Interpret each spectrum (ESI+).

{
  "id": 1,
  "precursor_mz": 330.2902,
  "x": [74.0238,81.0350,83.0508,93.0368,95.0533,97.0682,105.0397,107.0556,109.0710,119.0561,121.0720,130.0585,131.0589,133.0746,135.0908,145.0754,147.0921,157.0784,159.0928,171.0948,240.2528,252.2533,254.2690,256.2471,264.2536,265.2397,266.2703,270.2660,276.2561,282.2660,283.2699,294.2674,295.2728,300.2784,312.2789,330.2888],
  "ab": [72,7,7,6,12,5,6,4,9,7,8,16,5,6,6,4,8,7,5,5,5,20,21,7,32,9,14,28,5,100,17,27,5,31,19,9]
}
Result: Precursor loses H2O to 312.2789, CH2O to 300.2784, 2 H2O to 294.2674. By mass alone: 74.0238 C2H4NO2+. Formula: undetermined. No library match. RT = 310 s

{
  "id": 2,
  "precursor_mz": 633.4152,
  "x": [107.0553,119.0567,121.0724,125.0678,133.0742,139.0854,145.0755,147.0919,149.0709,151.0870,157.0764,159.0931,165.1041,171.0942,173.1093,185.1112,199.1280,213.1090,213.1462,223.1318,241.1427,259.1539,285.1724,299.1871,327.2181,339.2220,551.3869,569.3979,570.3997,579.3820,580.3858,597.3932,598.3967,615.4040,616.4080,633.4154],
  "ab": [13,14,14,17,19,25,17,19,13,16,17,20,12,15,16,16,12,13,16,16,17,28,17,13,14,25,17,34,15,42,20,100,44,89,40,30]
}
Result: Ion formula C40H57O6+; adduct and structure open. This ion alone may not settle the call. RT = 329 s

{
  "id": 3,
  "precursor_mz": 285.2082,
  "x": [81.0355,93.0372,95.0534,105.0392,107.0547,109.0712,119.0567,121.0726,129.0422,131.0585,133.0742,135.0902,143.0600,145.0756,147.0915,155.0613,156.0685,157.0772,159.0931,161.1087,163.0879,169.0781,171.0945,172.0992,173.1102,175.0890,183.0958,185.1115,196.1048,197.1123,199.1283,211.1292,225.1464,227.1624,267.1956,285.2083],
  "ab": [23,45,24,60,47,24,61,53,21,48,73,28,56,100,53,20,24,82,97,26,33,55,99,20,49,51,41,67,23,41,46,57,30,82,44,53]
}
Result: By mass alone: 145.0756 C9H9N2+, 143.0600 C9H7N2+. Formula: undetermined. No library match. RT = 336 s

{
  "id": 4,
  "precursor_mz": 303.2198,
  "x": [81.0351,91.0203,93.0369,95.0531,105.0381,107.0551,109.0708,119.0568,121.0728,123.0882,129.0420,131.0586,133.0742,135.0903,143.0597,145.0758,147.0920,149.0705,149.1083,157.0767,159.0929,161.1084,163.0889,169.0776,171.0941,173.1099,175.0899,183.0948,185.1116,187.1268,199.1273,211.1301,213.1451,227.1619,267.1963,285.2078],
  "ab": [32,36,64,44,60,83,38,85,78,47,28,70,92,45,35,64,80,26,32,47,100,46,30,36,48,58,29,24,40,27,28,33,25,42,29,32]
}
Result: Precursor loses H2O to 285.2078. Formula: undetermined. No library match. RT = 340 s

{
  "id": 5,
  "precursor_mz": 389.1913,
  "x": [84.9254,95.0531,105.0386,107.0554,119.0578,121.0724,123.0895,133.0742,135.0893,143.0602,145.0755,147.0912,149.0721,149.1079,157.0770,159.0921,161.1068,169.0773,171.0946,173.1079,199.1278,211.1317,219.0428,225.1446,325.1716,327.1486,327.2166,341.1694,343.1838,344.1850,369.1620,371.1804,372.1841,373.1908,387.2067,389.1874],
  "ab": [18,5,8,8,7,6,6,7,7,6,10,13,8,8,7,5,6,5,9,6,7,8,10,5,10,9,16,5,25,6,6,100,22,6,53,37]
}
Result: Precursor loses H2O to 371.1804. By mass alone: 173.1079 C11H13N2+, 161.1068 C10H13N2+, 149.1079 C9H13N2+, 145.0755 C9H9N2+, 143.0602 C9H7N2+. Formula: undetermined. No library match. RT = 305 s

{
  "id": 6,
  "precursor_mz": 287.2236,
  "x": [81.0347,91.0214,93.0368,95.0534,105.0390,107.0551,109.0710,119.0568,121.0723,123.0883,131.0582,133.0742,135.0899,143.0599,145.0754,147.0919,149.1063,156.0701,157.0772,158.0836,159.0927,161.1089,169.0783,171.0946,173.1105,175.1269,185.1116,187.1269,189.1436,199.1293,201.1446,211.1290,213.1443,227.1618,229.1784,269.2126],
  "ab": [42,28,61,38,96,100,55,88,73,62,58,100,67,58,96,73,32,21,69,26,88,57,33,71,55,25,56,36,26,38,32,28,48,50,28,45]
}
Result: Precursor loses H2O to 269.2126. By mass alone: 145.0754 C9H9N2+, 143.0599 C9H7N2+. Formula: undetermined. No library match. RT = 330 s

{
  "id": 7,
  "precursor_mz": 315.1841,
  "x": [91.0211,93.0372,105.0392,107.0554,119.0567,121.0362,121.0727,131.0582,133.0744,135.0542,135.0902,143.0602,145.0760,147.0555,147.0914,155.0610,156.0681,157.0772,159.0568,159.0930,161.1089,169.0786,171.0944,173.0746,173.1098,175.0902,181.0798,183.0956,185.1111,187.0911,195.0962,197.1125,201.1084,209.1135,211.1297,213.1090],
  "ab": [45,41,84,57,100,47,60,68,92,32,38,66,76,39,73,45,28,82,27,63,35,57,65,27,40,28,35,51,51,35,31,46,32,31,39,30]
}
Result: By mass alone: 145.0760 C9H9N2+, 143.0602 C9H7N2+. Formula: undetermined. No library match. RT = 327 s

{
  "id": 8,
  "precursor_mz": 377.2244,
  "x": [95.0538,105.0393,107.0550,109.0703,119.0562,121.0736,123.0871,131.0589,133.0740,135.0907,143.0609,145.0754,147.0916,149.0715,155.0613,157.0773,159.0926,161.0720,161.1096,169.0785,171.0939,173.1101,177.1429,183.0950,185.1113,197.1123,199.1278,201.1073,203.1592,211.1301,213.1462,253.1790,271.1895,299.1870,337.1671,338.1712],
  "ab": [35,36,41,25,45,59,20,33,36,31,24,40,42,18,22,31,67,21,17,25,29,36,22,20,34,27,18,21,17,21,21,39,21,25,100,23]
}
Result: By mass alone: 143.0609 C9H7N2+. Formula: undetermined. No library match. RT = 325 s

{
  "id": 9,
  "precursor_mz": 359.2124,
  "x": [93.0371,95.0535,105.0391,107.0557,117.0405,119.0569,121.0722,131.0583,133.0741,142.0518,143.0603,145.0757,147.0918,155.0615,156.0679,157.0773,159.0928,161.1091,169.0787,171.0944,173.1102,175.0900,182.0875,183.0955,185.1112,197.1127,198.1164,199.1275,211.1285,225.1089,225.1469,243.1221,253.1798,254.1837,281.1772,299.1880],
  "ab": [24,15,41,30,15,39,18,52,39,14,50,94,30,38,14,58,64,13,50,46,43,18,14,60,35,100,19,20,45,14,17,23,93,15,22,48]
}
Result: By mass alone: 145.0757 C9H9N2+, 143.0603 C9H7N2+. Formula: undetermined. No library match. RT = 333 s

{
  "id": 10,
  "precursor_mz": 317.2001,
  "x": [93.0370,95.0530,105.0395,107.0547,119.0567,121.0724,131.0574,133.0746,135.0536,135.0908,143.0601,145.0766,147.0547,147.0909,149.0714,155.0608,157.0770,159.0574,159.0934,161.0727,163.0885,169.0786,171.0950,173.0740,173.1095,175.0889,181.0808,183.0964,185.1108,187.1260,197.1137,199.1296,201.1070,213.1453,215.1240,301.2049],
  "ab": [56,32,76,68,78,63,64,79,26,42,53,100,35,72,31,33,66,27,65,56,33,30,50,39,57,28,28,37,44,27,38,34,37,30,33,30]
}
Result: By mass alone: 155.0608 C10H7N2+, 145.0766 C9H9N2+, 143.0601 C9H7N2+. Formula: undetermined. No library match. RT = 310 s

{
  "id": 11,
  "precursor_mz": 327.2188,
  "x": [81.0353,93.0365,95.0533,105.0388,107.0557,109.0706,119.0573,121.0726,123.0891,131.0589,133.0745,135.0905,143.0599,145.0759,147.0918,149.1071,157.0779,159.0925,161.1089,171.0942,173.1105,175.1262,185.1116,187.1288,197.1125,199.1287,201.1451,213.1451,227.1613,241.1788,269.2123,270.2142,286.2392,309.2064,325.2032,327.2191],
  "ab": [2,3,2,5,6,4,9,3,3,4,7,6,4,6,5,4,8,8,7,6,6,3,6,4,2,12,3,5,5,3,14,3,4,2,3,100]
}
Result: By mass alone: 149.1071 C9H13N2+, 145.0759 C9H9N2+, 143.0599 C9H7N2+. Formula: undetermined. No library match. RT = 314 s

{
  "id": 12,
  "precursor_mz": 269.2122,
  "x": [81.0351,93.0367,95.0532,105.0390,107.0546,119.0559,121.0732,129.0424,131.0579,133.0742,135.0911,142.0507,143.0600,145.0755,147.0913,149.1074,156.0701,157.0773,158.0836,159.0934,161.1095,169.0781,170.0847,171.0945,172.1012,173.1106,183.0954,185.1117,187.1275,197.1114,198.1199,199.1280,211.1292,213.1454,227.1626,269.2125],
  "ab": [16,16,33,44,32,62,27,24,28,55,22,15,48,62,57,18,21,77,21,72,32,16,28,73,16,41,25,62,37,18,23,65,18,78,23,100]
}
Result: Formula: undetermined. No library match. RT = 319 s

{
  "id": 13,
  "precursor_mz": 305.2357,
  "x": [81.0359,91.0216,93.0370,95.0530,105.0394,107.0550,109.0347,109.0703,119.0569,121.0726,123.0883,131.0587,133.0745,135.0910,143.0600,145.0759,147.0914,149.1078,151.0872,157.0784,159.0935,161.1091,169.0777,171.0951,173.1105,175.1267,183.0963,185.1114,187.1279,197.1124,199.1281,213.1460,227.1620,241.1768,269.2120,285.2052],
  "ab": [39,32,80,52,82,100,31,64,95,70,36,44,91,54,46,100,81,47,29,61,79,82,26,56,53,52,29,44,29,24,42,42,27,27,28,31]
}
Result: By mass alone: 151.0872 C8H11N2O+, 149.1078 C9H13N2+. Formula: undetermined. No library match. RT = 321 s

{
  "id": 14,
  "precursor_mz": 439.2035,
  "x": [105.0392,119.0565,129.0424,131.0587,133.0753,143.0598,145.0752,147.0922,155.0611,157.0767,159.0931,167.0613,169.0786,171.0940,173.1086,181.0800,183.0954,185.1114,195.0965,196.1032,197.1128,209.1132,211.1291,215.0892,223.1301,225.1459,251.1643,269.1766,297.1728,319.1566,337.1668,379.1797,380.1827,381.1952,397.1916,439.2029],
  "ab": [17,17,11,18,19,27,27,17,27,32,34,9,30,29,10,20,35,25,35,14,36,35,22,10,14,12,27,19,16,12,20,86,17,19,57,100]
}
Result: Precursor loses C2H2O to 397.1916. By mass alone: 143.0598 C9H7N2+. Formula: undetermined. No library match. RT = 314 s

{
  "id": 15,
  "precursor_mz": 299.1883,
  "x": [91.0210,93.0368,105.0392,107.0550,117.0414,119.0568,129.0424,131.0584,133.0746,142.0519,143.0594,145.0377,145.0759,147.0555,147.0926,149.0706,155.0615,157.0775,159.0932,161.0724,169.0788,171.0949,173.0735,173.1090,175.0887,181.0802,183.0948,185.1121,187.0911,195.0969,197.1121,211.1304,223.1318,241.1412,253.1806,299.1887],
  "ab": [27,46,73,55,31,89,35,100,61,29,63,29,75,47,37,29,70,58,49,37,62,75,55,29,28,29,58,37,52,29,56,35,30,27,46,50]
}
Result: By mass alone: 145.0759 C9H9N2+. Formula: undetermined. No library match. RT = 326 s

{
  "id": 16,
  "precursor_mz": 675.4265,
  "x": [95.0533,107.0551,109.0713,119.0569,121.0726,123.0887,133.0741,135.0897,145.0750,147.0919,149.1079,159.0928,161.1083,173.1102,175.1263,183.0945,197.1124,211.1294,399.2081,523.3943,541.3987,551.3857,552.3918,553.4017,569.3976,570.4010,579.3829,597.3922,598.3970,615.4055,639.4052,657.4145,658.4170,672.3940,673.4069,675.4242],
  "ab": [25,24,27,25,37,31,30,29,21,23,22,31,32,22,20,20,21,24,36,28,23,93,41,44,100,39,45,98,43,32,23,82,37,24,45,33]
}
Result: Precursor loses H2O to 657.4145, 2 H2O to 639.4052, C2H4O2 to 615.4055. By mass alone: 149.1079 C9H13N2+. Formula candidates: C41H56N4NaO3+ (score 0.14, explains 87%). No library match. RT = 324 s

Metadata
Species: Sarcophyton glaucum
Instrument: maXis
Latitude and longitude as deposited: 7.18 N, 134.36 E
Genotype: clade F
Method: C18 reverse phase, ESI positive, maXis
Extract: dichloromethane-methanol (1:1)
Material: soft coral tissue, dried
Data set: Sarcophyton coral samples from Palau
Keywords: coral
